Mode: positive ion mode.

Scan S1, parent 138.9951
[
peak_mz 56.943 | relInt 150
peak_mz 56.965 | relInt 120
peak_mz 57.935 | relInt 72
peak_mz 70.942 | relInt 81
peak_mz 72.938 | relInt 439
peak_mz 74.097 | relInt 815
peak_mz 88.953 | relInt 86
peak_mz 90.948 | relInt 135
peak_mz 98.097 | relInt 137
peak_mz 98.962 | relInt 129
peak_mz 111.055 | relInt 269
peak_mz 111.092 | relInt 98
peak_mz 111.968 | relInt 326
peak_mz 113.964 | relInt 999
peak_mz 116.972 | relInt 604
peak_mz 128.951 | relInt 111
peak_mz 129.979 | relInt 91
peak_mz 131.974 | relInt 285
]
Likely inorganic or metal-containing ion. Observed at 4.9 min.

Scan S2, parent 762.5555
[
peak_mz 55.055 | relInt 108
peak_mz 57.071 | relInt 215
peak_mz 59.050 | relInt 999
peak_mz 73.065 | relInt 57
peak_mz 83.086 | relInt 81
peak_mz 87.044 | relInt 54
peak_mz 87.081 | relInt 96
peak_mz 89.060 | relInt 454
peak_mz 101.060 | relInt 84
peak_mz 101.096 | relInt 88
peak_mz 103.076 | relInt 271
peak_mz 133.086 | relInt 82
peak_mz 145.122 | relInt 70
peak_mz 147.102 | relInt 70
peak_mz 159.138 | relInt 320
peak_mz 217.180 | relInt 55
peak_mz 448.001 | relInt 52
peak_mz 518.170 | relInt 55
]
Ion formula probably C37H80NO14+. Likely class: Organooxygen compounds. Observed at 5.0 min.
Annotated peaks: 55.055 C4H7+; 57.071 C4H9+; 59.050 C3H7O+; 73.065 C4H9O+; 83.086 C6H11+; 87.044 C4H7O2+; 87.081 C5H11O+; 89.060 C4H9O2+; 101.060 C5H9O2+; 101.096 C6H13O+; 103.076 C5H11O2+; 133.086 C6H13O3+; 145.122 C8H17O2+; 147.102 C7H15O3+; 159.138 C9H19O2+; 217.180 C12H25O3+

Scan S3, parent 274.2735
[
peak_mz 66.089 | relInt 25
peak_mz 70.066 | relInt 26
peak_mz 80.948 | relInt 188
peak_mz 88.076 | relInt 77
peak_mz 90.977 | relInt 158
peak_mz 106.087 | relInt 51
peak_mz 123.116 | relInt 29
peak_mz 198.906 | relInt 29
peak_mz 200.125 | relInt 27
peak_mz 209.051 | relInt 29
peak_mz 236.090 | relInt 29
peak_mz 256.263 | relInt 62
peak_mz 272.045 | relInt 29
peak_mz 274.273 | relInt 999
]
The ion is C16H36NO2+. Observed at 5.2 min.

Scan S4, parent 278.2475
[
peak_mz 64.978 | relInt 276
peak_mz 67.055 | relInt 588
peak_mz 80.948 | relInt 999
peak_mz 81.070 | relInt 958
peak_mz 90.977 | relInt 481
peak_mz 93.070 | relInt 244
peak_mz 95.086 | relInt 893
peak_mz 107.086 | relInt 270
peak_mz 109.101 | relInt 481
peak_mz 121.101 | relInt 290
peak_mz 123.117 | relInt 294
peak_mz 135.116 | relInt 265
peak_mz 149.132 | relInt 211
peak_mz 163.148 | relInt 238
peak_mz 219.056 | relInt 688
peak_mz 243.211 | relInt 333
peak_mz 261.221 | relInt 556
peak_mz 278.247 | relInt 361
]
Ion formula probably C18H32NO+. Observed at 4.9 min.
Annotated peaks: 67.055 C5H7+; 81.070 C6H9+; 93.070 C7H9+; 95.086 C7H11+; 107.086 C8H11+; 109.101 C8H13+; 121.101 C9H13+; 123.117 C9H15+; 135.116 C10H15+; 149.132 C11H17+; 163.148 C12H19+; 243.211 C18H27+ loss of H2O + NH3; 261.221 C18H29O+ loss of NH3; 278.247 precursor

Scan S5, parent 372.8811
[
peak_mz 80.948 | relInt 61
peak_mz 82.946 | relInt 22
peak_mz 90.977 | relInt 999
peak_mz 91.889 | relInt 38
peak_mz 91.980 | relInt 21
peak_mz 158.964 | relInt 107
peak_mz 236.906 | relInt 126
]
Likely inorganic or metal-containing ion. Observed at 5.0 min.

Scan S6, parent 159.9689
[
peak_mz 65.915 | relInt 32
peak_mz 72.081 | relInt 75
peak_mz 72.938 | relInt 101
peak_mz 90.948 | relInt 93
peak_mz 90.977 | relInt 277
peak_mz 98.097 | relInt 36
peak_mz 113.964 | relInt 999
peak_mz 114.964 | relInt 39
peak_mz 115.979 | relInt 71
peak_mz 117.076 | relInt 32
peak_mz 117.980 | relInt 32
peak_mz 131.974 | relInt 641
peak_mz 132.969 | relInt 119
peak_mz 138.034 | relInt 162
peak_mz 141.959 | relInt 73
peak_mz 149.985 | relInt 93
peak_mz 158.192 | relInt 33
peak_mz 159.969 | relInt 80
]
Likely inorganic or metal-containing ion. Observed at 5.0 min.

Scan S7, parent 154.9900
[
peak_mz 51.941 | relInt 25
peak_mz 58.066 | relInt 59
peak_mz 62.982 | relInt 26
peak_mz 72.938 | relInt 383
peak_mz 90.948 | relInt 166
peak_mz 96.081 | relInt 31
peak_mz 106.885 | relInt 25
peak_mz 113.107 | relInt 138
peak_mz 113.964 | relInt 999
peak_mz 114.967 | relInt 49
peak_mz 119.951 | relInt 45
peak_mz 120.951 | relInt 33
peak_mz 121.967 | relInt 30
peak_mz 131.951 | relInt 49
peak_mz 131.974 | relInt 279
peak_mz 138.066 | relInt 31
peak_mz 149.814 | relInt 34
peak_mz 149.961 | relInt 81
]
Likely inorganic or metal-containing ion. Observed at 5.0 min.

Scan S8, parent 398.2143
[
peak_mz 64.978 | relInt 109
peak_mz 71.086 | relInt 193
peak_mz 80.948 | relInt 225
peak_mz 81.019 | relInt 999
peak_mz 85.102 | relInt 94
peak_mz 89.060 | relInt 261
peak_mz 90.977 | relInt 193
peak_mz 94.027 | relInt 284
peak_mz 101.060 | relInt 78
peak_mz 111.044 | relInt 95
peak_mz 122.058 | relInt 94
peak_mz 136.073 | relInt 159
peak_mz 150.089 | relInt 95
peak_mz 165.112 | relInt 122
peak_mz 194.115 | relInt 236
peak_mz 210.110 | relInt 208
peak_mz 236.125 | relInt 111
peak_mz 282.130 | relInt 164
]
Fragments with one fitting formula: 165.112 C7H17O4+, 111.044 C6H7O2+, 101.060 C5H9O2+, 89.060 C4H9O2+. Observed at 5.3 min.

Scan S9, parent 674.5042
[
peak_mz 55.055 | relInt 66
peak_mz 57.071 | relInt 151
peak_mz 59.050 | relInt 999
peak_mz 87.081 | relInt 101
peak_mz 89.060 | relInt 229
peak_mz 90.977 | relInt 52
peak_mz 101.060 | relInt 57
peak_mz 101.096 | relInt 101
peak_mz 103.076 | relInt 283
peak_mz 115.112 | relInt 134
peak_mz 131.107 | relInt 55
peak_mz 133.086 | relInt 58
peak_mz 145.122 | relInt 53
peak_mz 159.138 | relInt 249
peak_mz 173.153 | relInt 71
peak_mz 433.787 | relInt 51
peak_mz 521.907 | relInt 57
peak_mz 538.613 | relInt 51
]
C33H72NO12+; most likely C33H68O12 as [M+NH4]+. No structure assigned. Likely class: Organooxygen compounds. Observed at 5.1 min.
Annotated peaks: 55.055 C4H7+; 57.071 C4H9+; 59.050 C3H7O+; 87.081 C5H11O+; 89.060 C4H9O2+; 101.060 C5H9O2+; 101.096 C6H13O+; 103.076 C5H11O2+; 115.112 C7H15O+; 131.107 C7H15O2+; 133.086 C6H13O3+; 145.122 C8H17O2+; 159.138 C9H19O2+; 173.153 C10H21O2+

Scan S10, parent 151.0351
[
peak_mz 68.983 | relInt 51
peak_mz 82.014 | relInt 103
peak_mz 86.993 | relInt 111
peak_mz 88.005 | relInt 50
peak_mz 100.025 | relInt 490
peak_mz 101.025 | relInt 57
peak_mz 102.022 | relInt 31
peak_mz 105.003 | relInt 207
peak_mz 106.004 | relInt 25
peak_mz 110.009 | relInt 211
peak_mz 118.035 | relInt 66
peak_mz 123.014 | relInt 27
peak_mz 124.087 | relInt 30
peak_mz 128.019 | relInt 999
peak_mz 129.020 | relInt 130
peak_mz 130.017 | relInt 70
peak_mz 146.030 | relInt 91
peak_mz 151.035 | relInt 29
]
Probably not a sample metabolite as such: magnesium adduct ion, MgC5H7N2O2+. Observed at 5.1 min.

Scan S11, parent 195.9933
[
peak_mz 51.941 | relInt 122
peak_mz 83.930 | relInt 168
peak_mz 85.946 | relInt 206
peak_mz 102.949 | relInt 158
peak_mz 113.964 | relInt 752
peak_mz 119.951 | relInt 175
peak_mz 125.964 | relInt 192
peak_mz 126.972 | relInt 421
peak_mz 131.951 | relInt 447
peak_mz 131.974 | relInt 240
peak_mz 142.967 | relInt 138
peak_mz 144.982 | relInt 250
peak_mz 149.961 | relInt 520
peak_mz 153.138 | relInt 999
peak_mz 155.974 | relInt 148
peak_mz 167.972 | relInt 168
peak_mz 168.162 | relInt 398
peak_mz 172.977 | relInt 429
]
Likely inorganic or metal-containing ion. Observed at 4.9 min.

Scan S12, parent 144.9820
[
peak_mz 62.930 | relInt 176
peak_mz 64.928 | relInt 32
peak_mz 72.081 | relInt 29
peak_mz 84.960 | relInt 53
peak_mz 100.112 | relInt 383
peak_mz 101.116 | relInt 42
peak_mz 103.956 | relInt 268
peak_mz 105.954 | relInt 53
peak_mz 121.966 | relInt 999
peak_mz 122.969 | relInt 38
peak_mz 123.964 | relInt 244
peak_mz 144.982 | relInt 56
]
Likely inorganic or metal-containing ion. Observed at 5.1 min.

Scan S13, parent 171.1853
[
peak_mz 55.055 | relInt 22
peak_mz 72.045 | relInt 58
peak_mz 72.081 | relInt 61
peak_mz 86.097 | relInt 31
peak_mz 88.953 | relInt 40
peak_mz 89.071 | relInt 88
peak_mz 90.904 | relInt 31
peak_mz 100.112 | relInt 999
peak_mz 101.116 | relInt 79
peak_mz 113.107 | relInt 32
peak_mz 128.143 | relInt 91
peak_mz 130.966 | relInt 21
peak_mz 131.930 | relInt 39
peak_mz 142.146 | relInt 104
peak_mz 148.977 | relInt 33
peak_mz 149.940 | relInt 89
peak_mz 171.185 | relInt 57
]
C10H23N2+; most likely C10H22N2 as [M+H]+. No structure assigned. Observed at 5.1 min.
Annotated peaks: 72.081 C4H10N+ loss of C6H13N; 100.112 C6H14N+ loss of C4H9N; 128.143 C8H18N+ loss of C2H5N; 171.185 precursor

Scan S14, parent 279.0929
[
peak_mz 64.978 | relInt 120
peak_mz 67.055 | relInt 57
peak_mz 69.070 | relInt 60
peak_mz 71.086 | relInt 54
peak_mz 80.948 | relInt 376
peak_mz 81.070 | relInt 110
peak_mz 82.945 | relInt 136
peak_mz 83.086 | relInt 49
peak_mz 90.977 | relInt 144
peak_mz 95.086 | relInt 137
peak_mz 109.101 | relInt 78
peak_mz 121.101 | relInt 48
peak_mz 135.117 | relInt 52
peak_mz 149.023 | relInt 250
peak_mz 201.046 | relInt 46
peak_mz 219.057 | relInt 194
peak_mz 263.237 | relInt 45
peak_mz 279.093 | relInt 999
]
The ion is C18H16OP+. Observed at 5.2 min.

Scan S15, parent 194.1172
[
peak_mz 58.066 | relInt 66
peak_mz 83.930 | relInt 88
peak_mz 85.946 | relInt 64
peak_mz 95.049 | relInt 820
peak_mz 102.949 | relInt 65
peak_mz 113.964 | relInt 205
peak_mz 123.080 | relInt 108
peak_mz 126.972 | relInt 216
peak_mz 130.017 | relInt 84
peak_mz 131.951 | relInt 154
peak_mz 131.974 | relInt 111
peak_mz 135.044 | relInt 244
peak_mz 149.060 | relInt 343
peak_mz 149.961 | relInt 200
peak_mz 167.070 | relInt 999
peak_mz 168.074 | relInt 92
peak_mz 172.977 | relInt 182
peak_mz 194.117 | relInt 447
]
The ion is C11H16NO2+. Some main peaks are unassigned, so the spectrum may be mixed. Observed at 4.8 min.

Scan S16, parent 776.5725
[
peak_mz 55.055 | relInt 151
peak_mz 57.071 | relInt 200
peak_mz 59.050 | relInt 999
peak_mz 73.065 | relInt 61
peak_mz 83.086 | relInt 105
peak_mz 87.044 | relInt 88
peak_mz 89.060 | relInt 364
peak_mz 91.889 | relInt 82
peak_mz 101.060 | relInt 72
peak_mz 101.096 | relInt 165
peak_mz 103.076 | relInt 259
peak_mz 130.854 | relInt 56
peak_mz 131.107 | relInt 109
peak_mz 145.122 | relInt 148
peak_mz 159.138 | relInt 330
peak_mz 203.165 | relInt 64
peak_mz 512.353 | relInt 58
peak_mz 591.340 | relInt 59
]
C38H82NO14+; most likely C38H78O14 as [M+NH4]+. No structure assigned. Observed at 5.2 min.
Annotated peaks: 55.055 C4H7+; 57.071 C4H9+; 59.050 C3H7O+; 73.065 C4H9O+; 83.086 C6H11+; 87.044 C4H7O2+; 89.060 C4H9O2+; 101.060 C5H9O2+; 101.096 C6H13O+; 103.076 C5H11O2+; 131.107 C7H15O2+; 145.122 C8H17O2+; 159.138 C9H19O2+; 203.165 C11H23O3+

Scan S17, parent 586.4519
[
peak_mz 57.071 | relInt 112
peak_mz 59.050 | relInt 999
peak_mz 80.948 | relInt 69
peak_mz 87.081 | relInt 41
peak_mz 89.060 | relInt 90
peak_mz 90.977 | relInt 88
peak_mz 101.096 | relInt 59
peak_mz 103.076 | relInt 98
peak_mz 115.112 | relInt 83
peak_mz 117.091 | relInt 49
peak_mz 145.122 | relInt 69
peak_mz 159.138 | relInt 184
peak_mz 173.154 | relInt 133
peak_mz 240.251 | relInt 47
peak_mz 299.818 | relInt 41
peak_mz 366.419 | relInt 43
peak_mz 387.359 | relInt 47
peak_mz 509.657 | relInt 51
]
C29H64NO10+; most likely C29H60O10 as [M+NH4]+. No structure assigned. Likely class: Organooxygen compounds. Observed at 5.2 min.
Annotated peaks: 57.071 C4H9+; 59.050 C3H7O+; 87.081 C5H11O+; 89.060 C4H9O2+; 101.096 C6H13O+; 103.076 C5H11O2+; 115.112 C7H15O+; 117.091 C6H13O2+; 145.122 C8H17O2+; 159.138 C9H19O2+; 173.154 C10H21O2+

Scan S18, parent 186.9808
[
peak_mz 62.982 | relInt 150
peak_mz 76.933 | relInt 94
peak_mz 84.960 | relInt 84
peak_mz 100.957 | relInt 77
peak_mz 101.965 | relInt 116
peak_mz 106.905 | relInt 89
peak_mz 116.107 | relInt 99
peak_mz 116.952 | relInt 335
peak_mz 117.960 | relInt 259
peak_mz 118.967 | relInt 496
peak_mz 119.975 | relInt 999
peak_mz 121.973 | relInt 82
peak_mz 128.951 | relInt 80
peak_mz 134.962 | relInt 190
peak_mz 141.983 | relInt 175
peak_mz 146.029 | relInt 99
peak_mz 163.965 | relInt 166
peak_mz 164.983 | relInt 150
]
Likely inorganic or metal-containing ion. Observed at 4.9 min.

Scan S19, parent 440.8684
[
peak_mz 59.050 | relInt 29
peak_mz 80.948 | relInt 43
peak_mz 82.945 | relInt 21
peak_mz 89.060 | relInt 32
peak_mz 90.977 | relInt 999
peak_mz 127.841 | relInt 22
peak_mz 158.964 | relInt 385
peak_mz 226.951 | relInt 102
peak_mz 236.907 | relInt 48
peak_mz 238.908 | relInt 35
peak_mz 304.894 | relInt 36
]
Likely inorganic or metal-containing ion. Observed at 5.0 min.

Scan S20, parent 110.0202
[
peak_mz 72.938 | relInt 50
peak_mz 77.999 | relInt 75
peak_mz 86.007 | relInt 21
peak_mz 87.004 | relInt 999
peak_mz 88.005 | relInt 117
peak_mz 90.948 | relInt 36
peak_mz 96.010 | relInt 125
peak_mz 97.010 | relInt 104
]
Probably not a sample metabolite as such: magnesium adduct ion, MgC2H4N3O+. This scan alone may not settle the call. Observed at 5.3 min.

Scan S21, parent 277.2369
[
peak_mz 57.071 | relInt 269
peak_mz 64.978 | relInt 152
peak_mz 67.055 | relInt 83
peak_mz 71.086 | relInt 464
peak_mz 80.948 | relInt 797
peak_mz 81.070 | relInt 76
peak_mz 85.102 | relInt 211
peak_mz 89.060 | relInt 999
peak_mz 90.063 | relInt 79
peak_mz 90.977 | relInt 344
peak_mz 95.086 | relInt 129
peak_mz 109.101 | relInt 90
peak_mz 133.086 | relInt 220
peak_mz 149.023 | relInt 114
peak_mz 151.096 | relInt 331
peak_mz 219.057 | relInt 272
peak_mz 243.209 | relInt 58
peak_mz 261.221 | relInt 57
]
[M+H]+ of C15H32O4; best candidate, uncertain: 2-[2-(2-nonoxyethoxy)ethoxy]ethanol, CCCCCCCCCOCCOCCOCCO. Likely class: Organooxygen compounds. Observed at 5.0 min.
Chance of each structure for C15H32O4 [M+H]+: 2-[2-(2-nonoxyethoxy)ethoxy]ethanol, CCCCCCCCCOCCOCCOCCO (69%); not listed (31%)
Annotated peaks: 57.071 C4H9+; 67.055 C5H7+; 71.086 C5H11+; 81.070 C6H9+; 85.102 C6H13+; 95.086 C7H11+; 109.101 C8H13+; 151.096 C6H15O4+

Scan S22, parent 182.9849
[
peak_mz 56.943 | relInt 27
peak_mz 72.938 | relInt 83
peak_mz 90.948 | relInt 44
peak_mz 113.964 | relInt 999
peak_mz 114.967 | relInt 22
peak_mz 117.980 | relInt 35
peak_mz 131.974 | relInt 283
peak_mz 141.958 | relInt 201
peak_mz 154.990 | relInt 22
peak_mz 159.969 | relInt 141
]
Likely inorganic or metal-containing ion. Observed at 5.1 min.

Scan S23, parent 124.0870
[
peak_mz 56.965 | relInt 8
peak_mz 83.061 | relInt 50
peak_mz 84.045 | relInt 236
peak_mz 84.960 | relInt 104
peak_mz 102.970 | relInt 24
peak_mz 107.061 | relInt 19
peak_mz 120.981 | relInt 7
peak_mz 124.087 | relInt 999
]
Ion formula probably C6H10N3+. Observed at 5.2 min.

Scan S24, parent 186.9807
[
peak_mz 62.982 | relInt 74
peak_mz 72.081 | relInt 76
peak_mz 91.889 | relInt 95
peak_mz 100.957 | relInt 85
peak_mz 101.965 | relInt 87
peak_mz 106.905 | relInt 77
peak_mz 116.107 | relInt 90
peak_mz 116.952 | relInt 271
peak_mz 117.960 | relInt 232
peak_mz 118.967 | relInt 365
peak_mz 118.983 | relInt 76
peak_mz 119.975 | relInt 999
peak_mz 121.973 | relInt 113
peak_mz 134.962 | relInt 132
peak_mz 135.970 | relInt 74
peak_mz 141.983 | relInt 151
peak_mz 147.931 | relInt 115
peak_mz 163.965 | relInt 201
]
Likely inorganic or metal-containing ion. Observed at 5.2 min.

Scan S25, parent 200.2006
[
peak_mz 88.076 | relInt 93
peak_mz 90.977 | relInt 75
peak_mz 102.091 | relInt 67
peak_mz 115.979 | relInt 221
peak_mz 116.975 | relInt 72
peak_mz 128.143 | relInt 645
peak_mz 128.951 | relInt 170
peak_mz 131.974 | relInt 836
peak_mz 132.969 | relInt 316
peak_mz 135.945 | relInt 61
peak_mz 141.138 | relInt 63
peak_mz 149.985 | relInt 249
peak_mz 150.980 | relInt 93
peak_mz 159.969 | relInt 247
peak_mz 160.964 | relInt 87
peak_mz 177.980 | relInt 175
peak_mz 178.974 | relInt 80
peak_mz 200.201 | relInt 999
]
The ion is C12H26NO+. This scan alone may not settle the call. Some main peaks are unassigned, so the spectrum may be mixed. Observed at 5.1 min.

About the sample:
Organism or sample type: Homo sapiens
Mass spectrometer: Q Exactive
This injection: material: blood plasma
Title: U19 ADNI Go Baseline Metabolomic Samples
Tags: plasma
